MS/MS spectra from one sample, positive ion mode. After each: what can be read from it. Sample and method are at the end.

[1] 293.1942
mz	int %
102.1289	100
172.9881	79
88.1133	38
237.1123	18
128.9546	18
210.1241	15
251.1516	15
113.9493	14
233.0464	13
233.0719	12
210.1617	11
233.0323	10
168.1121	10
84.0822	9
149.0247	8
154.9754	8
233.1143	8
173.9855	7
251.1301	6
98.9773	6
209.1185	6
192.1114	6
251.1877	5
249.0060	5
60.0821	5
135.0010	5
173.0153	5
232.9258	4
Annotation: Fragments with one fitting formula: 102.1289 C6H16N+, 88.1133 C5H14N+. Elutes at 14.5 min.

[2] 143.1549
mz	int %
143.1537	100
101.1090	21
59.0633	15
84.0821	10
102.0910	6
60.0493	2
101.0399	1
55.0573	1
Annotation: Mass differences fit C3H6 to 101.1090, C3H9N to 84.0821. Best ion formula, uncertain: C8H19N2+. A better scan would help confirm this. Elutes at 17.8 min.

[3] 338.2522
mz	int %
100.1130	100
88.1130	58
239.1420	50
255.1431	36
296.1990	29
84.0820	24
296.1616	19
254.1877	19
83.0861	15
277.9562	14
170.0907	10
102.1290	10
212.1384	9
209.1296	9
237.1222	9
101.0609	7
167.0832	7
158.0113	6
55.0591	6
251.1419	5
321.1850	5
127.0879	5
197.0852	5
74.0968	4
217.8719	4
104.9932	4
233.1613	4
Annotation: Fragments with one fitting formula: 100.1130 C6H14N+, 88.1130 C5H14N+, 84.0820 C5H10N+. Elutes at 12.9 min.

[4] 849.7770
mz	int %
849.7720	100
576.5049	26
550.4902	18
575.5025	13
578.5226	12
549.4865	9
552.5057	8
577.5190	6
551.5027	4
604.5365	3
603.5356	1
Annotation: Best ion formula, uncertain: C53H102NO6+. What was isolated is the M+1 isotope of that ion. Elutes at 12.5 min.

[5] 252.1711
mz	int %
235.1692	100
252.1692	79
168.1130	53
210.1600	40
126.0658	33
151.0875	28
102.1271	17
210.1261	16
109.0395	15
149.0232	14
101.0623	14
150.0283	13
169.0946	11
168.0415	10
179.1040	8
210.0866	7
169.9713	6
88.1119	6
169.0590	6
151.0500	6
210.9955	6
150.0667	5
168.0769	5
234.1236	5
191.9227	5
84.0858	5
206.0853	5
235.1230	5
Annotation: Mass differences fit C3H6 to 210.1261. Fragments with one fitting formula: 168.1130 C8H14N3O+, 109.0395 C5H5N2O+, 102.1271 C6H16N+. Elutes at 16.3 min.

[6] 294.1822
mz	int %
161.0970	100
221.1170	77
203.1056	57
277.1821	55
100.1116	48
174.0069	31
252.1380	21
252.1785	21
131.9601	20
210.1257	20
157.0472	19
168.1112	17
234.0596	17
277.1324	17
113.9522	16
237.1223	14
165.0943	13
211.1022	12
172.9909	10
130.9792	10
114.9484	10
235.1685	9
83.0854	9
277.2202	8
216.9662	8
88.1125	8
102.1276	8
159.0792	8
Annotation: Mass differences fit C3H6 to 252.1380. Fragments with one fitting formula: 100.1116 C6H14N+, 88.1125 C5H14N+, 83.0854 C6H11+. Elutes at 14.9 min.

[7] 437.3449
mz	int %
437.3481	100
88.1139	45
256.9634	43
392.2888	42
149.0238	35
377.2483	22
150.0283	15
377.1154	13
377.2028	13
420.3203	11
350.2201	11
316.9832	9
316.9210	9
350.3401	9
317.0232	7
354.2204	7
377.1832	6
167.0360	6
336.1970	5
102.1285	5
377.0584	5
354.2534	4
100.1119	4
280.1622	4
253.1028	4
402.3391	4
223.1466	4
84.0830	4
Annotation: Mass differences fit NH3 to 420.3203, C2H7N to 392.2888. Fragments with one fitting formula: 102.1285 C6H16N+, 100.1119 C6H14N+. Elutes at 14.8 min.

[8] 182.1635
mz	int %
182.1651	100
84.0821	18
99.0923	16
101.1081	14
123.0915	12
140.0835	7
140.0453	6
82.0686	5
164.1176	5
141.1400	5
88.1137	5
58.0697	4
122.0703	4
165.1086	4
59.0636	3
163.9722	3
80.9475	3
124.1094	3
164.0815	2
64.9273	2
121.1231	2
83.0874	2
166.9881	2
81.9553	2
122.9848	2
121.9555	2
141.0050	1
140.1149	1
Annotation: Mass differences fit C3H9N to 123.0915. Best ion formula, uncertain: C10H20N3+. The call may need more than this one scan. Elutes at 15.7 min.

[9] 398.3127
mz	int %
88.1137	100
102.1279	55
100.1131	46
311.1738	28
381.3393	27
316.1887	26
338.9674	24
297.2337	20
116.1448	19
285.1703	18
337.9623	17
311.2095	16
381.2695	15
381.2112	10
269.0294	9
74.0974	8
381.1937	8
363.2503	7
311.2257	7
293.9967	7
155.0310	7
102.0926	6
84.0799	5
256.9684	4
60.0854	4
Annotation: Fragments with one fitting formula: 116.1448 C7H18N+, 102.1279 C6H16N+, 100.1131 C6H14N+. Elutes at 12.0 min.

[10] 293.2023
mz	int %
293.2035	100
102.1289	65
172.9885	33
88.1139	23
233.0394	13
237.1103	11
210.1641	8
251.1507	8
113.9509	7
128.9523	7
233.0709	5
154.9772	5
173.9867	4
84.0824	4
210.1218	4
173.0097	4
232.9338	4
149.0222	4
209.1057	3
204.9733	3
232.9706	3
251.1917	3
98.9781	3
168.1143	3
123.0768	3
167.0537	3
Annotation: Fragments with one fitting formula: 102.1289 C6H16N+. Elutes at 12.8 min.

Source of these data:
Organism: Homo sapiens
Material: plasma
Clinical group: scleroderma, low risk of PAH
Method: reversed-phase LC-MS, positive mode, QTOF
Treatment: rest
Data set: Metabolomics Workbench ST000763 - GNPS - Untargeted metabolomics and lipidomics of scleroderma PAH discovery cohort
Keywords: Metabolomics Workbench, ST000763, MS analysis
Repository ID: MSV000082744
